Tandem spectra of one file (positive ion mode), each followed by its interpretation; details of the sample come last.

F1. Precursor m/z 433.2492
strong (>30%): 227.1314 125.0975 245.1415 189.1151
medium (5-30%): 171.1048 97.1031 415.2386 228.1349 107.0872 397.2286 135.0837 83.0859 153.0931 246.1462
Best ion formula, uncertain: C21H37O9+. This scan alone may not settle the call. Elutes at 294 s.

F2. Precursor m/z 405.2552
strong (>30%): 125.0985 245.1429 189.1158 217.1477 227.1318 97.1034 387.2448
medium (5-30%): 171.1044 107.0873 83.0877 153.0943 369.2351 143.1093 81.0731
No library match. Formula: undetermined. Losses from the precursor: H2O to 387.2448, 2 H2O to 369.2351. Low-mass fragments fit 107.0873 C8H11+. Elutes at 282 s.

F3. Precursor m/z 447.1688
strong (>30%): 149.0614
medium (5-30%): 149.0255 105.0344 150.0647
Best ion formula, uncertain: C23H27O9+. Another ion of the same compound would help confirm this. Elutes at 309 s.
Peak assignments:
m/z 105.0344 C7H5O+
m/z 149.0255 C8H5O3+
m/z 149.0614 C9H9O2+

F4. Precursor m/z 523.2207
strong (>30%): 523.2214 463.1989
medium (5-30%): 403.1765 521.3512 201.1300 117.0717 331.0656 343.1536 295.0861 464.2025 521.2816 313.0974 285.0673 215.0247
Best ion formula, uncertain: C24H36NaO11+. This scan alone may not settle the call. Elutes at 302 s.
Peak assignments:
m/z 117.0717 C9H9+
m/z 201.1300 C14H17O+
m/z 343.1536 C18H24NaO5+
m/z 523.2214 C24H36NaO11+ precursor

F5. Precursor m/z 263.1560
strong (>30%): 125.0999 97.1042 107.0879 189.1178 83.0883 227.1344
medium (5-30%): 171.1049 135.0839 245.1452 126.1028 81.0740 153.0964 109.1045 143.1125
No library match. Formula: undetermined. Losses from the precursor: H2O to 245.1452, 2 H2O to 227.1344. Elutes at 206 s.

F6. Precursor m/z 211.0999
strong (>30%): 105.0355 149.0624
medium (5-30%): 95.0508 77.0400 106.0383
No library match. Tentative formulas, best first: C8H19O4S+ (83% of fragment height). The first would be C8H18O4S as [M+H]+. Assuming C8H19O4S+: main product ions: 149.0624 C6H13O2S+, 95.0508 C6H7O+, 77.0400 C6H5+. Elutes at 296 s.

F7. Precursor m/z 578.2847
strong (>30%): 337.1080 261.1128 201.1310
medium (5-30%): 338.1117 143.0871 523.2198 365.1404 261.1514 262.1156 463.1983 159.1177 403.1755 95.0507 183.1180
The ion is C26H44NO13+. This scan alone may not settle the call. Much of the strong signal is not assigned to this ion. Elutes at 306 s.

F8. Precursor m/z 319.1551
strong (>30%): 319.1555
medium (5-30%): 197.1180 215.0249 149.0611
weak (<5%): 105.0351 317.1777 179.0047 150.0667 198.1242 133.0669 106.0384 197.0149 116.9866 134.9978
C16H24NaO5+; most likely C16H24O5 as [M+Na]+. No structure assigned. Class: Benzene and substituted derivatives. This scan alone may not settle the call. Elutes at 305 s.
Peak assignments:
m/z 105.0351 C7H5O+
m/z 133.0669 C9H9O+
m/z 149.0611 C9H9O2+
m/z 197.1180 C11H17O3+
m/z 319.1555 C16H24NaO5+ precursor
Structure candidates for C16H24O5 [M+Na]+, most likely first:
2-[2-(2-propoxyethoxy)ethoxy]ethyl benzoate, CCCOCCOCCOCCOC(=O)c1ccccc1 (in silico), p=0.11
2-[2-(2-propan-2-yloxyethoxy)ethoxy]ethyl benzoate, CC(C)OCCOCCOCCOC(=O)c1ccccc1, p=0.10
none of these, p=0.79

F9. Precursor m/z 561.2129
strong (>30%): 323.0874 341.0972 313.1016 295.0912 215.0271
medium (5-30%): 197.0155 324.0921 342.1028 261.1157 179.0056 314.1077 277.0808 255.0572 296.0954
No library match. Tentative formulas, best first: C27H33N2O11+ (100% of fragment height); C24H37N2O11S+ (100% of fragment height). Elutes at 280 s.

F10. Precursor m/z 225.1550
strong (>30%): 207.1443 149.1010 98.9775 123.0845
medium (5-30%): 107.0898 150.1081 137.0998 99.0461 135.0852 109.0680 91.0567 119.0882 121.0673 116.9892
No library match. Formula: undetermined. Losses from the precursor: H2O to 207.1443. Elutes at 214 s.

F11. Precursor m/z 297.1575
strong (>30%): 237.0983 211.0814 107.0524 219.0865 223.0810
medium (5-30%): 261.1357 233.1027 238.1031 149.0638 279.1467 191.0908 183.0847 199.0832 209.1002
Best ion formula, uncertain: C18H21N2O2+. This scan alone may not settle the call. Much of the strong signal is not assigned to this ion. Elutes at 217 s.

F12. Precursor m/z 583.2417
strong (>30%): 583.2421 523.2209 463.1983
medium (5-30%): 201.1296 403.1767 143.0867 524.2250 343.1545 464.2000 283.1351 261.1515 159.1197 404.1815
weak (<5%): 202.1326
Best ion formula, uncertain: C28H39O13+. This scan alone may not settle the call. Elutes at 303 s.
Peak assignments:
m/z 143.0867 C11H11+
m/z 201.1296 C14H17O+
m/z 261.1515 C16H21O3+
m/z 283.1351 C18H19O3+
m/z 343.1545 C20H23O5+
m/z 403.1767 C22H27O7+
m/z 463.1983 C24H31O9+
m/z 523.2209 C26H35O11+ (loss of C2H4O2)
m/z 583.2421 C28H39O13+ precursor

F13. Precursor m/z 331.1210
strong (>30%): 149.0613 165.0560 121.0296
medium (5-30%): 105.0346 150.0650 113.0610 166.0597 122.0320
C18H19O6+; most likely C18H18O6 as [M+H]+. No structure assigned. Class: Benzene and substituted derivatives. This scan alone may not settle the call. Elutes at 310 s.
Peak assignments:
m/z 105.0346 C7H5O+
m/z 113.0610 C6H9O2+
m/z 121.0296 C7H5O2+
m/z 149.0613 C9H9O2+
m/z 165.0560 C9H9O3+
Structure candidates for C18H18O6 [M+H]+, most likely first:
O=C(OCCOCCOC(=O)c1ccc(O)cc1)c1ccccc1 (in silico), p=0.14
O=C(OCCOCCOC(=O)c1ccccc1O)c1ccccc1 (in silico), p=0.05
none of these, p=0.81

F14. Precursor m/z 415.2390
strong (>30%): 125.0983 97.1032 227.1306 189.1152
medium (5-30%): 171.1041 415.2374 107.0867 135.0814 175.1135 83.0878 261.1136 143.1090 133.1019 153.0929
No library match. Formula: undetermined. Low-mass fragments fit 107.0867 C8H11+, 97.1032 C7H13+. Elutes at 292 s.

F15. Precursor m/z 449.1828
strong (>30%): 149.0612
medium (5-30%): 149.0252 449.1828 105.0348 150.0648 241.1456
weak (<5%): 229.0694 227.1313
Best ion formula, uncertain: C21H30NaO9+. This scan alone may not settle the call. Elutes at 307 s.
Peak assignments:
m/z 105.0348 C7H5O+
m/z 149.0252 C8H5O3+
m/z 149.0612 C9H9O2+
m/z 241.1456 C13H21O4+
m/z 449.1828 C21H30NaO9+ precursor

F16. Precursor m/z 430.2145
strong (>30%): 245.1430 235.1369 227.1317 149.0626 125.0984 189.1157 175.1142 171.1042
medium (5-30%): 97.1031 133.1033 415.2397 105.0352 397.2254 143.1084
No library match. Formula: undetermined. Losses from the precursor: C8H13NO5 to 227.1317. Low-mass fragments fit 97.1031 C7H13+. Elutes at 288 s.

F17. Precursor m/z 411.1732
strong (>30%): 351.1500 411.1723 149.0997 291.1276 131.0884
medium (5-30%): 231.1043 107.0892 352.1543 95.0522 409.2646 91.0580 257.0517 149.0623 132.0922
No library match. Tentative formulas, best first: C23H27N2O3S+ (78% of fragment height). Losses from the precursor: C2H4O2 to 351.1500. Elutes at 264 s.

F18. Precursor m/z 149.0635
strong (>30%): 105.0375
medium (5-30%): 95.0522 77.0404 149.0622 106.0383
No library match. Tentative formulas, best first: C6H13O2S+ (63% of fragment height). Elutes at 274 s.

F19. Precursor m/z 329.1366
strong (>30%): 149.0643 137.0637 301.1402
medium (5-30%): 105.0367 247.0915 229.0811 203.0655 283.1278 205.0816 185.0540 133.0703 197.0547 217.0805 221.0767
Best ion formula, uncertain: C19H21O5+. This scan alone may not settle the call. Much of the strong signal is not assigned to this ion. Elutes at 205 s.

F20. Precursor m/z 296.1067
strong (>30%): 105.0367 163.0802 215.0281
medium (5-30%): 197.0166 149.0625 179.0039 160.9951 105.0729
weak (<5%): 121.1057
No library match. Tentative formulas, best first: C13H18N3O3S+ (90% of fragment height). The first would be C13H17N3O3S as [M+H]+. Assuming C13H18N3O3S+: assigned ions: 215.0281 C11H7N2OS+, 163.0802 C7H15O2S+, 149.0625 C6H13O2S+, 105.0729 C5H13S+, 105.0367 C4H9OS+. Elutes at 272 s.

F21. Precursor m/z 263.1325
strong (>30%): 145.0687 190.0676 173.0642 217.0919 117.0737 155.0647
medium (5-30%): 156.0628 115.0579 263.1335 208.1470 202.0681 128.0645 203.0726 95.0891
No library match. Tentative formulas, best first: C12H23O4S+ (75% of fragment height). Losses from the precursor: C2H6O to 217.0919, C6H10O4 to 117.0737. Elutes at 210 s.

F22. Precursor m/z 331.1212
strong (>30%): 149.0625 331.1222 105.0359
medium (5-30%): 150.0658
Best ion formula, uncertain: C18H19O6+. This scan alone may not settle the call. Much of the strong signal is not assigned to this ion. Elutes at 287 s.

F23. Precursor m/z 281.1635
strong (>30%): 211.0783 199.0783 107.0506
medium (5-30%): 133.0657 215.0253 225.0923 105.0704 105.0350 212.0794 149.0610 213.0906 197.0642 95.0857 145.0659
Best ion formula, uncertain: C18H21N2O+. This scan alone may not settle the call. Much of the strong signal is not assigned to this ion. Elutes at 306 s.

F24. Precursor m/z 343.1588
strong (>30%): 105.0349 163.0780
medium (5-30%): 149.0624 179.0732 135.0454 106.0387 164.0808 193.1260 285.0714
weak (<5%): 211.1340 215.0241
The ion is C20H23O5+. This scan alone may not settle the call. Much of the strong signal is not assigned to this ion. Elutes at 299 s.

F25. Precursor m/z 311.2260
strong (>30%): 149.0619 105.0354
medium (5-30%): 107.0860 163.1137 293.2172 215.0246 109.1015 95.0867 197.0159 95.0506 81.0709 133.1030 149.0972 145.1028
Best ion formula, uncertain: C18H31O4+. Much of the strong signal is not assigned to this ion. Elutes at 297 s.

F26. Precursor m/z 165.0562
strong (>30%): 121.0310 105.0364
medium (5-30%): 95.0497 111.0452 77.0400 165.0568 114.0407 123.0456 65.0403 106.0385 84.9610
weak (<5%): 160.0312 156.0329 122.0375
The ion is C9H9O3+. Much of the strong signal is not assigned to this ion. Elutes at 315 s.

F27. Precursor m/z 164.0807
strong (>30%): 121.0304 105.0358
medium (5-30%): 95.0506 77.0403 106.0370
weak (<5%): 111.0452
Best ion formula, uncertain: C8H10N3O+. Much of the strong signal is not assigned to this ion. Elutes at 307 s.

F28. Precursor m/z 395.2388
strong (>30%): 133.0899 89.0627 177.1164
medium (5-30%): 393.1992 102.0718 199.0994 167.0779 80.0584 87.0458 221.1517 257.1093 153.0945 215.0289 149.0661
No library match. Formula: undetermined. Low-mass fragments fit 87.0458 C4H7O2+. Elutes at 219 s.

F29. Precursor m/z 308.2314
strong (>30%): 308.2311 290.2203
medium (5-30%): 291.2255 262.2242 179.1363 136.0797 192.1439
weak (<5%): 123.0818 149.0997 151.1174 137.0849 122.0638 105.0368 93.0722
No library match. Tentative formulas, best first: C17H30N3O2+ (29% of fragment height). Losses from the precursor: H2O to 290.2203, CH2O2 to 262.2242. Elutes at 255 s.

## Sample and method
Sample origin: Homo sapiens
Instrument: maXis
Study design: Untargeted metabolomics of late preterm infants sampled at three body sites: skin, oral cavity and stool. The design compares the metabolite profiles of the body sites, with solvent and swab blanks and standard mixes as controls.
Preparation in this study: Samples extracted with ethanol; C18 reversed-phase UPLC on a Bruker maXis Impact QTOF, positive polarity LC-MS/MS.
Sample: method: C18 RP-UPLC maXis Impact positive mode; material: oral cavity swab; clinical group: healthy late preterm infant
